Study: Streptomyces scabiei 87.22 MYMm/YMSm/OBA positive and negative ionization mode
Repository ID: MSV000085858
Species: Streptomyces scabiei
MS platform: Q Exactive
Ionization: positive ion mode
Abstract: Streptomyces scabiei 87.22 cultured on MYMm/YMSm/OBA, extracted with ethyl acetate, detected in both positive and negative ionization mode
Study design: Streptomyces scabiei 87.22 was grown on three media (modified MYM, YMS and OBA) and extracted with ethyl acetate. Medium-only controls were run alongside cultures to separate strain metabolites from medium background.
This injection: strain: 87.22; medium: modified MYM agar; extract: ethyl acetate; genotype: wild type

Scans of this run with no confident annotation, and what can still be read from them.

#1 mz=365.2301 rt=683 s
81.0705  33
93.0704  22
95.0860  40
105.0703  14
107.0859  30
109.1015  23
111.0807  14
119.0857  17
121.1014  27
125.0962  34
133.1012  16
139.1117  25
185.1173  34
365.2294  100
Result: Small ions: 139.1117 C9H15O+, 133.1012 C10H13+, 125.0962 C8H13O+, 121.1014 C9H13+, 119.0857 C9H11+, 111.0807 C7H11O+, 109.1015 C8H13+, 107.0859 C8H11+, 105.0703 C8H9+, 95.0860 C7H11+, 93.0704 C7H9+, 81.0705 C6H9+. Formula candidates: C19H34NaO5+, score 0.08. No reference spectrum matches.

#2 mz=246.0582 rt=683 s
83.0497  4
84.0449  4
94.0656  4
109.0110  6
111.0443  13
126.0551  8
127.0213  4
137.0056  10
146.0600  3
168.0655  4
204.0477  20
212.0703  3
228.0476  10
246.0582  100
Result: Likely formula C13H11NO2S ([M+H]+, ion C13H12NO2S+).
Peak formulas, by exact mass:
83.0497: C5H7O+
84.0449: C4H6NO+
94.0656: C6H8N+
109.0110: C6H5S+
111.0443: C6H7O2+
126.0551: C6H8NO2+
127.0213: C6H7OS+
137.0056: C7H5OS+
146.0600: C9H8NO+ (loss of C4H4OS)
204.0477: C11H10NOS+ (loss of C2H2O)
212.0703: C13H10NO2+ (loss of H2S)
228.0476: C13H10NOS+ (loss of H2O)
246.0582: precursor

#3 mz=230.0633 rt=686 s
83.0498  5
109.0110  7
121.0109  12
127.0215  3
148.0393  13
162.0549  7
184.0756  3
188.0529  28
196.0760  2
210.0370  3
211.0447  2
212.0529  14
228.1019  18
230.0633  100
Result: Likely formula C13H11NOS ([M+H]+, ion C13H12NOS+).
Structure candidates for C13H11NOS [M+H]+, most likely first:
7% CC(=O)C=Cc1csc(-c2ccccc2)n1 (in silico)
7% 2-phenyl-5,6-dihydro-4H-1,3-benzothiazol-7-one, O=C1CCCc2nc(-c3ccccc3)sc21
6% 2-phenyl-6,7-dihydro-5H-1,3-benzothiazol-4-one, O=C1CCCc2sc(-c3ccccc3)nc21
80% none of these
Peak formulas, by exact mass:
83.0498: C5H7O+
109.0110: C6H5S+
121.0109: C7H5S+
127.0215: C6H7OS+
184.0756: C12H10NO+ (loss of CH2S)
188.0529: C11H10NS+ (loss of C2H2O)
196.0760: C13H10NO+ (loss of H2S)
212.0529: C13H10NS+ (loss of H2O)
230.0633: precursor

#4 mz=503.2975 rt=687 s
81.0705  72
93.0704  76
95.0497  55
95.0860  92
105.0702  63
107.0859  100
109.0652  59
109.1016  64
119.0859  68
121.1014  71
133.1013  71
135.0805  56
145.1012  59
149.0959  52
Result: Likely formula C27H44O7 ([M+Na]+, ion C27H44NaO7+).
Peak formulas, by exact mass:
81.0705: C6H9+
93.0704: C7H9+
95.0497: C6H7O+
95.0860: C7H11+
105.0702: C8H9+
107.0859: C8H11+
109.0652: C7H9O+
109.1016: C8H13+
119.0859: C9H11+
121.1014: C9H13+
133.1013: C10H13+
135.0805: C9H11O+
145.1012: C11H13+
149.0959: C10H13O+

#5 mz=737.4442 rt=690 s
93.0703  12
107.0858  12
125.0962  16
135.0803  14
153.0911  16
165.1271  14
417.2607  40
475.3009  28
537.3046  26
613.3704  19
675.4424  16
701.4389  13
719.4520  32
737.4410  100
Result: Small ions: 153.0911 C9H13O2+, 135.0803 C9H11O+, 125.0962 C8H13O+, 107.0858 C8H11+, 93.0703 C7H9+. No confident formula. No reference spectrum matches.

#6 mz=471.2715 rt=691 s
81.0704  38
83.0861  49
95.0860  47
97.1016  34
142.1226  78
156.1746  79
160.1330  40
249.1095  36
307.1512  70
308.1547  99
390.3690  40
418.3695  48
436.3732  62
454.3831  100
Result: Small ions: 160.1330 C8H18NO2+, 156.1746 C10H22N+, 142.1226 C8H16NO+, 97.1016 C7H13+, 95.0860 C7H11+, 83.0861 C6H11+, 81.0704 C6H9+. No confident formula. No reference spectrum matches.

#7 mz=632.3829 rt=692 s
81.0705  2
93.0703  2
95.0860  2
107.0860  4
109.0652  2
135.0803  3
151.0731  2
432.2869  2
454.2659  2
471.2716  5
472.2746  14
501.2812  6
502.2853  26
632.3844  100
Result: Small ions: 135.0803 C9H11O+, 109.0652 C7H9O+, 107.0860 C8H11+, 95.0860 C7H11+, 93.0703 C7H9+. No confident formula. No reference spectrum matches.

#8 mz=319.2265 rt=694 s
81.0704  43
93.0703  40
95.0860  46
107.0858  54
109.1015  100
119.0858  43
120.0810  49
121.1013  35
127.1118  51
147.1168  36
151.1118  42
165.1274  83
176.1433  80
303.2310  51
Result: Small ions: 165.1274 C11H17O+, 151.1118 C10H15O+, 147.1168 C11H15+, 127.1118 C8H15O+, 121.1013 C9H13+, 119.0858 C9H11+, 109.1015 C8H13+, 107.0858 C8H11+, 95.0860 C7H11+, 93.0703 C7H9+, 81.0704 C6H9+. No confident formula. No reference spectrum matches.

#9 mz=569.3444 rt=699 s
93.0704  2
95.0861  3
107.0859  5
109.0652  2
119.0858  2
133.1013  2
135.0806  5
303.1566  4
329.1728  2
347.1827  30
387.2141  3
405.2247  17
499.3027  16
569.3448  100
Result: Likely formula C32H50O7 ([M+Na]+, ion C32H50NaO7+).
Peak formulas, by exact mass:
93.0704: C7H9+
95.0861: C7H11+
107.0859: C8H11+
109.0652: C7H9O+
119.0858: C9H11+
133.1013: C10H13+
135.0806: C9H11O+
303.1566: C16H24NaO4+
329.1728: C18H26NaO4+
347.1827: C18H28NaO5+
387.2141: C21H32NaO5+
405.2247: C21H34NaO6+
499.3027: C28H44NaO6+ (loss of C4H6O)
569.3448: precursor

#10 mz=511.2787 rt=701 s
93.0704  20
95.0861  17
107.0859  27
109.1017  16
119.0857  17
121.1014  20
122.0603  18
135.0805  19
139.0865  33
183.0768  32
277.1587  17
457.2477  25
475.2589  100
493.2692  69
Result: Ion formula probably C29H39N2O6+. A better scan would help confirm this.
Peak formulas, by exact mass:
93.0704: C7H9+
95.0861: C7H11+
107.0859: C8H11+
109.1017: C8H13+
119.0857: C9H11+
121.1014: C9H13+
122.0603: C7H8NO+
135.0805: C9H11O+
139.0865: C7H11N2O+
183.0768: C8H11N2O3+
277.1587: C20H21O+
457.2477: C26H35NO6+•
475.2589: C29H35N2O4+ (loss of 2 H2O)
493.2692: C29H37N2O5+ (loss of H2O)

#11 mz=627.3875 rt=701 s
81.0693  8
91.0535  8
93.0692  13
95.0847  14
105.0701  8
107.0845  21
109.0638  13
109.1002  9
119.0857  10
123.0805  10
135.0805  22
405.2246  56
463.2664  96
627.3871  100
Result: Small ions: 135.0805 C9H11O+, 123.0805 C8H11O+, 119.0857 C9H11+, 105.0701 C8H9+. Formula candidates: C35H56NaO8+, score 0.08. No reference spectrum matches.

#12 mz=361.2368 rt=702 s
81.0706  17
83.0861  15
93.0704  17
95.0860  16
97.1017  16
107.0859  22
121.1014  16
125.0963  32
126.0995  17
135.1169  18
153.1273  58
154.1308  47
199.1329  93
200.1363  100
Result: Small ions: 153.1273 C10H17O+, 135.1169 C10H15+, 125.0963 C8H13O+, 121.1014 C9H13+, 107.0859 C8H11+, 97.1017 C7H13+, 95.0860 C7H11+, 93.0704 C7H9+, 83.0861 C6H11+. No confident formula. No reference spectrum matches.

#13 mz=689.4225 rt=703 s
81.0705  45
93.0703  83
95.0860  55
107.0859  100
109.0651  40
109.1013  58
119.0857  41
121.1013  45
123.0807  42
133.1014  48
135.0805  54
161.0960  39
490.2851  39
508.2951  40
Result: Small ions: 161.0960 C11H13O+, 135.0805 C9H11O+, 133.1014 C10H13+, 123.0807 C8H11O+, 121.1013 C9H13+, 119.0857 C9H11+, 109.1013 C8H13+, 109.0651 C7H9O+, 107.0859 C8H11+, 95.0860 C7H11+, 93.0703 C7H9+, 81.0705 C6H9+. Formula candidates: C34H61N2O12+, score 0.10. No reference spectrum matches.

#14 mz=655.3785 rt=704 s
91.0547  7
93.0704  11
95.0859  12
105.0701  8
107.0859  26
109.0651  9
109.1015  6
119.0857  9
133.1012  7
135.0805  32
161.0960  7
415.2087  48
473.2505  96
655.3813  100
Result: Small ions: 161.0960 C11H13O+, 135.0805 C9H11O+, 133.1012 C10H13+, 119.0857 C9H11+, 109.1015 C8H13+, 109.0651 C7H9O+, 107.0859 C8H11+, 105.0701 C8H9+, 95.0859 C7H11+, 93.0704 C7H9+, 91.0547 C7H7+. No confident formula. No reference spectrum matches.

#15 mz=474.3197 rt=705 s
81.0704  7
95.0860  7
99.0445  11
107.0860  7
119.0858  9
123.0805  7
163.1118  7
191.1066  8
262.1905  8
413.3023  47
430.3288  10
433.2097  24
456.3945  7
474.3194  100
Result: Small ions: 163.1118 C11H15O+, 123.0805 C8H11O+, 119.0858 C9H11+, 107.0860 C8H11+, 99.0445 C5H7O2+, 95.0860 C7H11+, 81.0704 C6H9+. No confident formula. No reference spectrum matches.

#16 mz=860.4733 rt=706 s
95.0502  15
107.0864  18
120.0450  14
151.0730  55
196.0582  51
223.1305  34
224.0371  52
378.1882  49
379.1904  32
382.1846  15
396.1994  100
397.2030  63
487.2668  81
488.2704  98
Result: Tentatively CC=CC1OC(O)(C(C)C(O)C(C)C2OC(=O)C(O)=CC(C)=CC(C)C(O)C(C)C(O)C(C)CC(C)=CC=CC2OC)CC(OC2CC(O)C(OC(N)=O)C(C)O2)C1C or a related isomer (C44H71NO14, [M+Na]+). Likely class: Macrolides and analogues.
Structure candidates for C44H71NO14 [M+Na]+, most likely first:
27% Concanamycin E, CC=CC1OC(O)(C(C)C(O)C(C)C2OC(=O)C(OC)=CC(C)=CC(C)C(O)CC(O)C(C)CC(C)=CC=CC2OC)CC(OC2CC(O)C(OC(N)=O)C(C)O2)C1C
10% CC=CC1OC(O)(C(C)C(O)C(C)C2OC(=O)C(OC)=CC(C)=CC(C)C(O)C(C)C(O)C(C)CC(C)=CC=CC2O)CC(OC2CC(O)C(OC(N)=O)C(C)O2)C1C
3% CC=CC1OC(O)(C(C)C(O)C(C)C2OC(=O)C(O)=CC(C)=CC(C)C(O)C(C)C(O)C(C)CC(C)=CC=CC2OC)CC(OC2CC(O)C(OC(N)=O)C(C)O2)C1C
60% none of these
Peak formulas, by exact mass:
95.0502: C6H7O+
107.0864: C8H11+
120.0450: C7H6NO+
151.0730: C7H12NaO2+
196.0582: C7H11NNaO4+
223.1305: C11H20NaO3+
224.0371: C4H11NNaO8+
378.1882: C18H29NNaO6+
379.1904: C24H27O4+
382.1846: C17H29NNaO7+
396.1994: C18H31NNaO7+
397.2030: C27H27NO2+•
487.2668: C26H40NaO7+
488.2704: C20H42NO12+

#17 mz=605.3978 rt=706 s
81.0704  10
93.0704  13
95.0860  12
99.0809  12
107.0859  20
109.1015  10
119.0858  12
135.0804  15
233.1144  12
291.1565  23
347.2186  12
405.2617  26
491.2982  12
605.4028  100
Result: Small ions: 135.0804 C9H11O+, 119.0858 C9H11+, 109.1015 C8H13+, 107.0859 C8H11+, 99.0809 C6H11O+, 95.0860 C7H11+, 93.0704 C7H9+, 81.0704 C6H9+. No confident formula. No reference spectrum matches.

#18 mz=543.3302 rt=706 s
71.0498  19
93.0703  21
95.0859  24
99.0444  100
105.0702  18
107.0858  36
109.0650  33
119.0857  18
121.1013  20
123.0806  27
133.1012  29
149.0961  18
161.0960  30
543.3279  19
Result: Ion formula probably C32H47O7+. This spectrum alone may not be enough to confirm it.
Peak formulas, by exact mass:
71.0498: C4H7O+
93.0703: C7H9+
95.0859: C7H11+
99.0444: C5H7O2+
105.0702: C8H9+
107.0858: C8H11+
109.0650: C7H9O+
119.0857: C9H11+
121.1013: C9H13+
123.0806: C8H11O+
133.1012: C10H13+
149.0961: C10H13O+
161.0960: C11H13O+
543.3279: precursor

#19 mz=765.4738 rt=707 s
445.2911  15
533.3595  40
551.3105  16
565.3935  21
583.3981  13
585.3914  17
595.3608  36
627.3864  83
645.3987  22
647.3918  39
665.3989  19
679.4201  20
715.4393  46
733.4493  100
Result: Precursor loses CH4O to 733.4493. No confident formula. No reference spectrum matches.

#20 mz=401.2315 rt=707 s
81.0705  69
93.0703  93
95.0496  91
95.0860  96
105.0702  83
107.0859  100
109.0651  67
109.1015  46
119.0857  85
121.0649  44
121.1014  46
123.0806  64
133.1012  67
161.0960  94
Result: Formula candidates: C24H33O5+, score 0.74. If C24H33O5+: assigned ions: 161.0960 C11H13O+, 133.1012 C10H13+, 123.0806 C8H11O+, 121.1014 C9H13+, 121.0649 C8H9O+, 119.0857 C9H11+, 109.1015 C8H13+, 109.0651 C7H9O+, 107.0859 C8H11+, 105.0702 C8H9+, 95.0860 C7H11+, 95.0496 C6H7O+, 93.0703 C7H9+, 81.0705 C6H9+. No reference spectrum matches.

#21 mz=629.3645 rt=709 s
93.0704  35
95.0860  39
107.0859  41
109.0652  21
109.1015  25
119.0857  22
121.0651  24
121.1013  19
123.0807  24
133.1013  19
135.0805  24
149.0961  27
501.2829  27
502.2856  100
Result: Small ions: 149.0961 C10H13O+, 135.0805 C9H11O+, 133.1013 C10H13+, 123.0807 C8H11O+, 121.1013 C9H13+, 121.0651 C8H9O+, 119.0857 C9H11+, 109.1015 C8H13+, 109.0652 C7H9O+, 107.0859 C8H11+, 95.0860 C7H11+, 93.0704 C7H9+. No confident formula. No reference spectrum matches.

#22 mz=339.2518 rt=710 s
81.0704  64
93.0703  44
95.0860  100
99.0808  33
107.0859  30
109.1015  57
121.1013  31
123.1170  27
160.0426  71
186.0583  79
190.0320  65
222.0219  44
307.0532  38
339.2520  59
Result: Ion formula probably C20H35O4+. Another ion of the same compound would help confirm this.
Peak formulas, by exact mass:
81.0704: C6H9+
93.0703: C7H9+
95.0860: C7H11+
99.0808: C6H11O+
107.0859: C8H11+
109.1015: C8H13+
121.1013: C9H13+
123.1170: C9H15+
339.2520: precursor

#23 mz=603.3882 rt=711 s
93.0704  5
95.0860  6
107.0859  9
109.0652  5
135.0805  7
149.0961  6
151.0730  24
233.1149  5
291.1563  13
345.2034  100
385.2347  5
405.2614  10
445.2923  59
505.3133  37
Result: Ion formula probably C35H55O8+. Another ion of the same compound would help confirm this.

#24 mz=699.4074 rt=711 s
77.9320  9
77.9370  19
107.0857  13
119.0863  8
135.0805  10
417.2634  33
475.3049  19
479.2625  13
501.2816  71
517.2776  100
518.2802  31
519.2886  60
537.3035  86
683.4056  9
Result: Small ions: 135.0805 C9H11O+, 107.0857 C8H11+. No confident formula. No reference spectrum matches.

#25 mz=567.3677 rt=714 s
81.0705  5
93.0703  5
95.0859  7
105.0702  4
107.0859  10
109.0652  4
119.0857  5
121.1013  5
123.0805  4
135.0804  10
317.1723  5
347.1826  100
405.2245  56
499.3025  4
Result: The ion is C35H51O6+. Another ion of the same compound would help confirm this.

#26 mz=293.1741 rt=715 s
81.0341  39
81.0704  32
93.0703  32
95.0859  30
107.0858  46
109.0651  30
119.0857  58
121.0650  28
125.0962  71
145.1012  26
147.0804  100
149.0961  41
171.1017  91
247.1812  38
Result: Ion formula probably C17H25O4+.
Peak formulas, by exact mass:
81.0341: C5H5O+
81.0704: C6H9+
93.0703: C7H9+
95.0859: C7H11+
107.0858: C8H11+
109.0651: C7H9O+
119.0857: C9H11+
121.0650: C8H9O+
125.0962: C8H13O+
145.1012: C11H13+
147.0804: C10H11O+
149.0961: C10H13O+
171.1017: C9H15O3+

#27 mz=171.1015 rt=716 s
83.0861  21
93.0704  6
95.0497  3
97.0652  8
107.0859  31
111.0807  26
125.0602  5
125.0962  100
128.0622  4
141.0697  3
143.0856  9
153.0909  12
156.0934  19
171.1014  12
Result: Ion formula probably C9H15O3+. This spectrum alone may not be enough to confirm it.
Peak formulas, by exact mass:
83.0861: C6H11+ (loss of C3H4O3)
93.0704: C7H9+ (loss of C2H6O3)
97.0652: C6H9O+ (loss of C3H6O2)
107.0859: C8H11+ (loss of CH2O2 + H2O)
111.0807: C7H11O+ (loss of C2H4O2)
125.0602: C7H9O2+ (loss of C2H6O)
125.0962: C8H13O+ (loss of CH2O2)
153.0909: C9H13O2+ (loss of H2O)
171.1014: precursor

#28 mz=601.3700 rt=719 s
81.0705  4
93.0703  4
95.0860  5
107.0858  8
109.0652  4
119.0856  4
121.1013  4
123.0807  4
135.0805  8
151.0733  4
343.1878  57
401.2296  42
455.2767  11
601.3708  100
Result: Small ions: 135.0805 C9H11O+, 123.0807 C8H11O+, 121.1013 C9H13+, 119.0856 C9H11+, 109.0652 C7H9O+, 107.0858 C8H11+, 95.0860 C7H11+, 93.0703 C7H9+. Formula candidates: C33H54NaO8+, score 0.16; C30H53N2O10+, score 0.11. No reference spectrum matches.

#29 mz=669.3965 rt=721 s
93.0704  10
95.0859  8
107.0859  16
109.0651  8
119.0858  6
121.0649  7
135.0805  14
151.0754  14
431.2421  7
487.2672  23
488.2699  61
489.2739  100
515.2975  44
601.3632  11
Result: Small ions: 135.0805 C9H11O+, 121.0649 C8H9O+, 119.0858 C9H11+, 109.0651 C7H9O+, 107.0859 C8H11+, 95.0859 C7H11+, 93.0704 C7H9+. No confident formula. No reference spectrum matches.
